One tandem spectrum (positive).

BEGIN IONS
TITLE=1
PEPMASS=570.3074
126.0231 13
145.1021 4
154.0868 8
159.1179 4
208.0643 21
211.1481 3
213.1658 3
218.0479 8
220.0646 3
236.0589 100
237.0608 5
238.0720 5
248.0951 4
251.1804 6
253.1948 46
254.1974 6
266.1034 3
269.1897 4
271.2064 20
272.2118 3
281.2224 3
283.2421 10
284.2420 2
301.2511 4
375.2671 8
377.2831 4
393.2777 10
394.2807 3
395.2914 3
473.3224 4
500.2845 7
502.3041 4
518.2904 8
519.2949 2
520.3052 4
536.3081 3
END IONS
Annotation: Best ion formula, uncertain: C29H48NO8S+. A better scan would help confirm this. Estimated probability 0.75. RT = 240 s.
Peak formulas, by exact mass: 154.0868 C8H12NO2+; 218.0479 C8H12NO4S+; 236.0589 C8H14NO5S+; 248.0951 C10H18NO4S+; 253.1948 C19H25+; 283.2421 C21H31+; 301.2511 C21H33O+; 375.2671 C27H35O+; 377.2831 C27H37O+; 393.2777 C27H37O2+

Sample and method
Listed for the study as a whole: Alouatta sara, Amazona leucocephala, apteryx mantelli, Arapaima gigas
Acquired on: maXis
Run details: material: gall bladder; extract: methanol (100%); order: testudines; method: positive ESI, C18, maXis qTOF
Dataset: BileAcid - AnimalExtracts 88 positive
MassIVE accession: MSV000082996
